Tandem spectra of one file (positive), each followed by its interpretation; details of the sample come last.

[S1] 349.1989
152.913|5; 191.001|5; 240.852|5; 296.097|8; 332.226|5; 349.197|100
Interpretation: Tentative composition C18H30NaO5+. This ion alone may not settle the call. Eluted at 3.5 min.

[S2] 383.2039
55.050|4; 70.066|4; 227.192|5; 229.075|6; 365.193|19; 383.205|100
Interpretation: Precursor loses H2O to 365.193. Low-mass fragments fit 70.066 C4H8N+. Commonly read as 70.066 (proline immonium), though other structures fit. Eluted at 3.5 min.

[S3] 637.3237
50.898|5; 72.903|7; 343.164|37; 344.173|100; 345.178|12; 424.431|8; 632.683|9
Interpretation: Tentative composition C34H45N4O8+. This ion alone may not settle the call. Estimated probability 0.60. Eluted at 3.6 min.
Peak assignments: 344.173 C19H24N2O4+• | 343.164 C16H25NO7+•

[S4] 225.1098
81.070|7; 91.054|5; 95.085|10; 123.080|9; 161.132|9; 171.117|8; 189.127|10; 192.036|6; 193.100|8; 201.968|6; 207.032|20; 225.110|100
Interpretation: Tentative composition C10H18NaO4+. This scan alone may not settle the call. Eluted at 3.6 min.

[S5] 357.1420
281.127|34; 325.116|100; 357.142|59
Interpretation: Likely formula C17H22N2O5 ([M+Na]+, ion C17H22N2NaO5+). This scan alone may not settle the call. Estimated probability 0.75. Eluted at 3.6 min.
Peak assignments: 357.142 C17H22N2NaO5+ (precursor) | 325.116 C16H18N2NaO4+ | 281.127 C15H18N2NaO2+

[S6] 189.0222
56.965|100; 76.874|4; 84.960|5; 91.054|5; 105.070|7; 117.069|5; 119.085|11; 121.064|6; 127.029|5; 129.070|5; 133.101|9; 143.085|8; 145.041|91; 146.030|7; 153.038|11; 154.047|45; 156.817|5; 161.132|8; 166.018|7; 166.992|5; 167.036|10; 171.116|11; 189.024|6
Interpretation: Low-mass fragments fit 91.054 C7H7+. Eluted at 3.6 min.

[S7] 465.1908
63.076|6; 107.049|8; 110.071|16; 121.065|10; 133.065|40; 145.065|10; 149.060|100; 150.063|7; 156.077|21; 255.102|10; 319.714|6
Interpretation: Tentative composition C27H29O7+. Estimated probability 0.77. Eluted at 3.6 min.
Peak assignments: 255.102 C16H15O3+ | 149.060 C9H9O2+ | 145.065 C10H9O+ | 133.065 C9H9O+ | 121.065 C8H9O+ | 107.049 C7H7O+

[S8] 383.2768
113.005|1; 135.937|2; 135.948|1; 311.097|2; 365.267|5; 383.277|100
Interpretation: Tentative composition C20H40NaO5+. This scan alone may not settle the call. Eluted at 3.6 min.

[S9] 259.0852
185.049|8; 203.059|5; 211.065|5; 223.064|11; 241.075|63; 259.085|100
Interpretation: Reads as metal adduct ion. Estimated probability 0.90. Eluted at 3.7 min.

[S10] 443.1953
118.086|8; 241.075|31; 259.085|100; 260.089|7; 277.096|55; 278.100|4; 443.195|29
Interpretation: Formula candidates: C19H31N4O6S+ (score 0.22, explains 91%). Low-mass fragments fit 118.086 C5H12NO2+. Eluted at 3.7 min.

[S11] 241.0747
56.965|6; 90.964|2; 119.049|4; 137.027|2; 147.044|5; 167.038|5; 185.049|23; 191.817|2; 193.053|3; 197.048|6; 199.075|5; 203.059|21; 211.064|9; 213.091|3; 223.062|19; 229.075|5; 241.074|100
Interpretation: Precursor loses CH2O to 211.064. Low-mass fragments fit 119.049 C8H7O+. Eluted at 3.7 min.

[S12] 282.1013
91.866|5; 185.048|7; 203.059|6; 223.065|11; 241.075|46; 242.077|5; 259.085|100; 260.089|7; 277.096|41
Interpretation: Reads as metal adduct ion. Estimated probability 0.75. Eluted at 3.7 min.

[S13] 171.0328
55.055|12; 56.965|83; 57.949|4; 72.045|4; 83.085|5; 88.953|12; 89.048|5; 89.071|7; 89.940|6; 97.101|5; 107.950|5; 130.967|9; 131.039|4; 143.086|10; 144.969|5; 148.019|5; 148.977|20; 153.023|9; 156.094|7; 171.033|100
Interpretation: Precursor loses H2O to 153.023. Low-mass fragments fit 55.055 C4H7+. Eluted at 3.7 min.

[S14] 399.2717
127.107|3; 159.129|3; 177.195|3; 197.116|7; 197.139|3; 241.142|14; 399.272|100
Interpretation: Tentative composition C20H40NaO6+. This scan alone may not settle the call. Estimated probability 0.83. Eluted at 3.7 min.
Peak assignments: 399.272 C20H40NaO6+ (precursor) | 241.142 C11H22NaO4+ | 197.116 C9H18NaO3+

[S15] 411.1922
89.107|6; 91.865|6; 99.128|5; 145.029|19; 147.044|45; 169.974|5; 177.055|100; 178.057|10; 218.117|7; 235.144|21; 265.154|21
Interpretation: Likely COc1cc(C=CC(=O)NCCCCNC(=O)C=Cc2ccc(O)cc2)ccc1O (C23H26N2O5, [M+H]+). Likely class: Cinnamic acids and derivatives. Estimated probability 0.71. Eluted at 3.7 min.
Peak assignments: 265.154 C14H21N2O3+ | 235.144 C13H19N2O2+ from *NCCCCNC(=O)C=Cc1ccc(O)cc1 | 218.117 C13H16NO2+ from *CCCCNC(=O)C=Cc1ccc(O)cc1 | 177.055 C10H9O3+ feruloyl acylium | 147.044 C9H7O2+ coumaroyl acylium | 145.029 C9H5O2+ | 89.107 C4H13N2+
Chance of each structure for C23H26N2O5 [M+H]+: COc1cc(C=CC(=O)NCCCCNC(=O)C=Cc2ccc(O)cc2)ccc1O (71%) | Coumaroyl feruloylputrescine, COc1cc(C=CC(=O)N(CCCCN)C(=O)C=Cc2ccc(O)cc2)ccc1O (4%) | not listed (25%)

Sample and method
Study organism: Rhinoceros
MS platform: Q Exactive
Run details: method: C18 reverse phase, positive ESI, Q Exactive
Dataset: SD Zoo - Rhino fecal samples 2019
Repository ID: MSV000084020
